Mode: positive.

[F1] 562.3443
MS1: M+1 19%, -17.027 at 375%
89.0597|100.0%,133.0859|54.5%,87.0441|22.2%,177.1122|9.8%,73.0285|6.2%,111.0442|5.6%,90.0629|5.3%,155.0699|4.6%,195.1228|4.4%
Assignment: Likely multiply charged ion. This ion alone may not settle the call. (p = 0.90). Retention time: 3.7 min. CE 30.

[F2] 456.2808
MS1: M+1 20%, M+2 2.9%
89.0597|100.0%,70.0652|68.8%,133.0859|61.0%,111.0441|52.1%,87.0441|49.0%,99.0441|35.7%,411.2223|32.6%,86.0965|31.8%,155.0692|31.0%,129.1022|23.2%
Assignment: Mass differences fit C2H7N to 411.2223. Tentative composition C20H42NO10+. This ion alone may not settle the call. (p = 0.87). Retention time: 3.4 min. CE 30.

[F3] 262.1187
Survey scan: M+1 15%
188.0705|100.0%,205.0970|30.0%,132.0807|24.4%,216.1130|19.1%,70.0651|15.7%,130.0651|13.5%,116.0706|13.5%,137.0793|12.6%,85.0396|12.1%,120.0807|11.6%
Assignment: Mass differences fit CH2O2 to 216.1130. Fragments: 216.1130 C12H14N3O+, 205.0970 C11H13N2O2+, 188.0705 C11H10NO2+, 132.0807 C9H10N+. [M+H]+ of C13H15N3O3; a weak lead is Glycyl-tryptophan, NCC(=O)NC(Cc1c[nH]c2ccccc12)C(=O)O or something close to it. (p = 0.66). Retention time: 3.3 min. CE 30.
Structure candidates for C13H15N3O3 [M+H]+, most likely first: Glycyl-tryptophan, NCC(=O)NC(Cc1c[nH]c2ccccc12)C(=O)O 0.66; not listed 0.34

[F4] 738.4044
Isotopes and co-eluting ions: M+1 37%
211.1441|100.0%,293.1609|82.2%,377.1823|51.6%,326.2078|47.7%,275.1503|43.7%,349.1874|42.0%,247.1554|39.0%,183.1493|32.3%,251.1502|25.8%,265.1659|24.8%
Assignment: Peaks explained: 293.1609 C14H21N4O3+, 211.1441 C11H19N2O2+. Likely formula C34H55N7O11 ([M+H]+, ion C34H56N7O11+). (p = 0.75). Retention time: 3.6 min. CE 30.

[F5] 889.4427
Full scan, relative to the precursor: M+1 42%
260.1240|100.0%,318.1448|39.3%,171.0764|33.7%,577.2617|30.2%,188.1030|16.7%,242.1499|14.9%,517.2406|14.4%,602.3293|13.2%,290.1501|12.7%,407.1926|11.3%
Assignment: Small ions: 171.0764 C7H11N2O3+. No formula scored well. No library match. Retention time: 3.4 min. CE 30.

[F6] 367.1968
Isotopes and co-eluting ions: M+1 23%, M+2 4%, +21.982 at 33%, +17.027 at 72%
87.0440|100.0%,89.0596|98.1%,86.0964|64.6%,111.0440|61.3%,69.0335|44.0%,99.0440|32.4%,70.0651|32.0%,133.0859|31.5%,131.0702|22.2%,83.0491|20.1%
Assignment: Small ions: 89.0596 C4H9O2+, 87.0440 C4H7O2+, 86.0964 C5H12N+. No formula scored well. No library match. Retention time: 3.3 min. CE 30.

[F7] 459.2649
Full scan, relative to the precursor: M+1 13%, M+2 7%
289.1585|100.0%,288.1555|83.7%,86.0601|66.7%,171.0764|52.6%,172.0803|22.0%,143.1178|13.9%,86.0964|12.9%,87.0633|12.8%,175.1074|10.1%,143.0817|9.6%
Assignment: Likely formula C20H35N5O7 ([M+H]+, ion C20H36N5O7+). What was isolated is the M+1 isotope of that ion. (p = 0.91). Retention time: 3.4 min. CE 30.

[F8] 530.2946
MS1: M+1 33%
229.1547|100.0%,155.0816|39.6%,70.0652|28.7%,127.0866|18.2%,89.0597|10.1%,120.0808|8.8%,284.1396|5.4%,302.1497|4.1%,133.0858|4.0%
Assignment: Small ions: 155.0816 C7H11N2O2+, 127.0866 C6H11N2O+, 70.0652 C4H8N+. Ranked ion formulas (unconfirmed): C25H41N5NaO6+, score 0.21. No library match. Retention time: 3.8 min. CE 30.

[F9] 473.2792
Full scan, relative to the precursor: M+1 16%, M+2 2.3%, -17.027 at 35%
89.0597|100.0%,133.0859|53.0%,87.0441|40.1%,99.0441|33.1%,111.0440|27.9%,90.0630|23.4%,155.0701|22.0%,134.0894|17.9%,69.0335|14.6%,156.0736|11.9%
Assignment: Likely formula C20H38O11 ([M+NH4]+, ion C20H42NO11+). What was isolated is the M+1 isotope of that ion. (p = 0.90). Retention time: 3.4 min. CE 30.

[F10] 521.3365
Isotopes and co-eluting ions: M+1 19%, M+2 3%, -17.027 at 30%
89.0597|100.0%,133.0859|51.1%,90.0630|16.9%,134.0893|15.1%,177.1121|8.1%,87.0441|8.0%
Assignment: [M+NH4]+ of C22H46O12, probably undecaethylene glycol, OCCOCCOCCOCCOCCOCCOCCOCCOCCOCCOCCO. Class: Organooxygen compounds. What was isolated is the M+1 isotope of that ion. (p = 0.90). Retention time: 3.6 min. CE 30.

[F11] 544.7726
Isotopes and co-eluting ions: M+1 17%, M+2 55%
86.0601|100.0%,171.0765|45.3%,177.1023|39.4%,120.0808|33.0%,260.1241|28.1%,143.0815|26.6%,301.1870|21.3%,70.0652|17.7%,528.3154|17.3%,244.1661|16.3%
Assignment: Likely multiply charged ion. This ion alone may not settle the call. (p = 0.90). Retention time: 3.2 min. CE 30.

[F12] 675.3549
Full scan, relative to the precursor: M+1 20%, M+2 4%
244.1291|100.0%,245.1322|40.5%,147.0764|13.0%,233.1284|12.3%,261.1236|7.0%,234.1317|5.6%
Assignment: Likely formula C32H47N7O9 ([M+H]+, ion C32H48N7O9+). What was isolated is the M+1 isotope of that ion. (p = 0.93). Retention time: 3.3 min. CE 30.

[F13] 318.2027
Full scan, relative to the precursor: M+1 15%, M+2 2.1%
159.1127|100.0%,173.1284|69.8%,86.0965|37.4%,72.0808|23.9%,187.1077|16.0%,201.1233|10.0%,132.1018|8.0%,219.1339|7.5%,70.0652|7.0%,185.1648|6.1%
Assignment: Fragments: 173.1284 C8H17N2O2+, 159.1127 C7H15N2O2+, 86.0965 C5H12N+. [M+H]+ of C14H27N3O5; a weak lead is Ser-Val-Leu, CC(C)CC(NC(=O)C(NC(=O)C(N)CO)C(C)C)C(=O)O or something close to it. (p = 0.52). Retention time: 3.4 min. CE 30.
Structure candidates for C14H27N3O5 [M+H]+, most likely first: Ser-Val-Ile, CCC(C)C(NC(=O)C(NC(=O)C(N)CO)C(C)C)C(=O)O 0.20; Ser-Val-Leu, CC(C)CC(NC(=O)C(NC(=O)C(N)CO)C(C)C)C(=O)O 0.15; Ser-Leu-Val, CC(C)CC(NC(=O)C(N)CO)C(=O)NC(C(=O)O)C(C)C 0.07; not listed 0.58

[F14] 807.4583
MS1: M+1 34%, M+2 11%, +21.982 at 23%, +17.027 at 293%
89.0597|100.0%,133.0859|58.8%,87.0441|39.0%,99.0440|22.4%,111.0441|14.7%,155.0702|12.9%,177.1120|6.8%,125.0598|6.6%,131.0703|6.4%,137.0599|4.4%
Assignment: Small ions: 133.0859 C6H13O3+, 89.0597 C4H9O2+, 87.0441 C4H7O2+. No formula scored well. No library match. Retention time: 3.8 min. CE 30.

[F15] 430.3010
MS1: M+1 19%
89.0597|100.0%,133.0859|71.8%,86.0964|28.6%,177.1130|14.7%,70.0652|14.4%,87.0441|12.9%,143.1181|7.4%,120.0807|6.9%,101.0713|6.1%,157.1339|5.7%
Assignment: Small ions: 133.0859 C6H13O3+, 89.0597 C4H9O2+, 86.0964 C5H12N+. No formula scored well. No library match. Retention time: 3.6 min. CE 30.

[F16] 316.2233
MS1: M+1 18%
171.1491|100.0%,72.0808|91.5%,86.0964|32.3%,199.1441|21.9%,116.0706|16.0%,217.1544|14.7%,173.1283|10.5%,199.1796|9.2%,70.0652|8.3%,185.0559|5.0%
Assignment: Main product ions: 171.1491 C9H19N2O+, 86.0964 C5H12N+, 72.0808 C4H10N+. Likely CC(C)C(N)C(=O)NC(C(=O)NC(C(=O)O)C(C)C)C(C)C or a close isomer (C15H29N3O4, [M+H]+). (p = 0.70). Retention time: 3.3 min. CE 30.
Structure candidates for C15H29N3O4 [M+H]+, most likely first: CC(C)C(N)C(=O)NC(C(=O)NC(C(=O)O)C(C)C)C(C)C 0.70; not listed 0.30

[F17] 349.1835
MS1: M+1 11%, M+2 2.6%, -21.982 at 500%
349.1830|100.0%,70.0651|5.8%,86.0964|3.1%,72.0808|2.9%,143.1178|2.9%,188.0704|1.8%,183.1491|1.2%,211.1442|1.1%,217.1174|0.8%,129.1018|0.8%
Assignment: Small ions: 86.0964 C5H12N+, 72.0808 C4H10N+, 70.0651 C4H8N+. No formula scored well. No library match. Retention time: 3.4 min. CE 30.

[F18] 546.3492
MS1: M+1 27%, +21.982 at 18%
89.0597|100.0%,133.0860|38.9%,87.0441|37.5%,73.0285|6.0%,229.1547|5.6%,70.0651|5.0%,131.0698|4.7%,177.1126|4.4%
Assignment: Fragment formulas: 133.0860 C6H13O3+, 89.0597 C4H9O2+. Likely formula C24H48O12 ([M+NH4]+, ion C24H52NO12+). (p = 0.85). Retention time: 4.1 min. CE 30.
Structure candidates, most likely first: C=COCCOCCOCCOCCOCCOCCOCCOCCOCCOCCOCCO as [M+NH4]+ 0.32; C1COCCOCCOCCOCCOCCOCCOCCOCCOCCOCCOCCO1 as [M+NH4]+ 0.07; NCCOCCOCCOCCOCCOCCOCCOCCOCCOCCOCCOCCO as [M+H]+ 0.05; C=CCOCC(O)COCCOCCOCCOCCOCCOCCOCCOCCOCCO as [M+NH4]+ (in silico) 0.03; not listed 0.53

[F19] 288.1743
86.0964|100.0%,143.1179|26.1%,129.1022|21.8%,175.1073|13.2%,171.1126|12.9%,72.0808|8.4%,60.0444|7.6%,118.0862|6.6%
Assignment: Ranked ion formulas (unconfirmed): C13H26N3O2S+, score 0.78; C21H22N+, score 0.11. The first would be C13H25N3O2S as [M+H]+. Assuming C13H26N3O2S+: peaks explained: 171.1126 C8H15N2O2+, 143.1179 C7H15N2O+, 129.1022 C6H13N2O+, 86.0964 C5H12N+, 72.0808 C4H10N+, 60.0444 C2H6NO+. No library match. The spectrum may be mixed. Retention time: 3.3 min. CE 30.

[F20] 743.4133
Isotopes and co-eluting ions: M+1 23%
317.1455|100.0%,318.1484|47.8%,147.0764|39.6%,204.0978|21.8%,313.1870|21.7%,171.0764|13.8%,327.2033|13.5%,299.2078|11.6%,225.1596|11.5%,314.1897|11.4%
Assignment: Tentative composition C32H56N9O11+. What was isolated is the M+1 isotope of that ion. (p = 0.76). Retention time: 3.4 min. CE 30.

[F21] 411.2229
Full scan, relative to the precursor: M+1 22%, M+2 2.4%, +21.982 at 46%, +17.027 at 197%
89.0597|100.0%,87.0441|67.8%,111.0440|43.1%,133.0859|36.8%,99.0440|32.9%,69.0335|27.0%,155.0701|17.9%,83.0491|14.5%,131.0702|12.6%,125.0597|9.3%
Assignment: Peaks explained: 133.0859 C6H13O3+, 111.0440 C6H7O2+, 89.0597 C4H9O2+, 87.0441 C4H7O2+. Likely formula C18H34O10 ([M+H]+, ion C18H35O10+). (p = 0.88). Retention time: 3.4 min. CE 30.
Structure candidates for C18H34O10 [M+H]+, most likely first: OCCOCCOCCOC1COC2C(OCCOCCOCCO)COC12 (in silico) 0.10; not listed 0.90

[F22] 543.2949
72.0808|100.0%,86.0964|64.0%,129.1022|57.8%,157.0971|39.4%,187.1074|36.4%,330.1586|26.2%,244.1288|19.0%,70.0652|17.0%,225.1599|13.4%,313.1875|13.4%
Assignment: Small ions: 129.1022 C6H13N2O+, 86.0964 C5H12N+, 72.0808 C4H10N+. No formula scored well. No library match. The spectrum may be mixed. Retention time: 3.2 min. CE 30.

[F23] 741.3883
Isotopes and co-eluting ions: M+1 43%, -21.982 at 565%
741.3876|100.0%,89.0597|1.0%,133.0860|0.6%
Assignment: Likely formula C32H62O17 ([M+Na]+, ion C32H62NaO17+). This ion alone may not settle the call. (p = 0.82). Retention time: 3.7 min. CE 30.

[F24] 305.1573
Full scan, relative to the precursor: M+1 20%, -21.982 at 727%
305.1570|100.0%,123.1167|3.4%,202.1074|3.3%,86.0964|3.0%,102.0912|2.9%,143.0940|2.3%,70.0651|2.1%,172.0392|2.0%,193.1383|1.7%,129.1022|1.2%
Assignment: Small ions: 123.1167 C9H15+, 102.0912 C5H12NO+, 86.0964 C5H12N+. No formula scored well. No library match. Retention time: 3.3 min. CE 30.

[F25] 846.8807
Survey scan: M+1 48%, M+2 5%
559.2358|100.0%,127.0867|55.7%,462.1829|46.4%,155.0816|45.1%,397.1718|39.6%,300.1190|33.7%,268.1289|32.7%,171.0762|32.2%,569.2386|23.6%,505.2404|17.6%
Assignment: Small ions: 171.0762 C7H11N2O3+, 155.0816 C7H11N2O2+, 127.0867 C6H11N2O+. No formula scored well. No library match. Retention time: 3.3 min. CE 30.

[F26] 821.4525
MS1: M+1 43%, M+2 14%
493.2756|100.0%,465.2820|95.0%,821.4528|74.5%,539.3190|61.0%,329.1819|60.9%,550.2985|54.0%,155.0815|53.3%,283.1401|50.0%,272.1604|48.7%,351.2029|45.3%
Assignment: Small ions: 155.0815 C7H11N2O2+. No formula scored well. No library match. Retention time: 3.5 min. CE 30.

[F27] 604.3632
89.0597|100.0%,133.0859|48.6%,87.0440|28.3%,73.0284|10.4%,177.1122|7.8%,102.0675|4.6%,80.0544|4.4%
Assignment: Small ions: 133.0859 C6H13O3+, 89.0597 C4H9O2+, 87.0440 C4H7O2+. No formula scored well. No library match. The spectrum may be mixed. Retention time: 3.9 min. CE 30.

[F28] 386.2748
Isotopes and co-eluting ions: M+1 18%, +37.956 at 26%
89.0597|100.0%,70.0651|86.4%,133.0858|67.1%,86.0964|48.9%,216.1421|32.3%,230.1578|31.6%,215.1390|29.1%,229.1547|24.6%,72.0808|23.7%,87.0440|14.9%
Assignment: Tentative composition C17H40NO8+. The call may need more than this one scan. (p = 0.74). Retention time: 3.5 min. CE 30.

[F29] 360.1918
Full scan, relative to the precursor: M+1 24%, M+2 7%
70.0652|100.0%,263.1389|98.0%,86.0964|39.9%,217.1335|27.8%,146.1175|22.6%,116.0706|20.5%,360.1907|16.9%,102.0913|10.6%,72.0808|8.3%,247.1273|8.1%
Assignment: Peaks explained: 263.1389 C14H19N2O3+, 86.0964 C5H12N+, 70.0652 C4H8N+. [M+H]+ of C19H25N3O4; a weak lead is Pro-Pro-Phe, O=C(O)C(Cc1ccccc1)NC(=O)C1CCCN1C(=O)C1CCCN1 or something close to it. Class: Polypeptides. (p = 0.69). Retention time: 3.5 min. CE 30.
Structure candidates for C19H25N3O4 [M+H]+, most likely first: Pro-Pro-Phe, O=C(O)C(Cc1ccccc1)NC(=O)C1CCCN1C(=O)C1CCCN1 0.69; not listed 0.31

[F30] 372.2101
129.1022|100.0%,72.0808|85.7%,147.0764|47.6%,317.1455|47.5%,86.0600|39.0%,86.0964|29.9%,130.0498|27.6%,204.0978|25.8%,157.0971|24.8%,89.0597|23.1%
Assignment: Small ions: 147.0764 C5H11N2O3+, 129.1022 C6H13N2O+, 72.0808 C4H10N+. No formula scored well. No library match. The spectrum may be mixed. Retention time: 3.4 min. CE 30.

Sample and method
Species: Lacticaseibacillus casei
Mass spectrometer: Thermo Orbitrap Exploris 120
This injection: dose: 1.5 mM; treatment: hydrogen peroxide oxidative stress; method: positive ion mode, reversed phase; genotype: wild type; medium: MRS; material: bacterial cells; time: 2 hours
Study: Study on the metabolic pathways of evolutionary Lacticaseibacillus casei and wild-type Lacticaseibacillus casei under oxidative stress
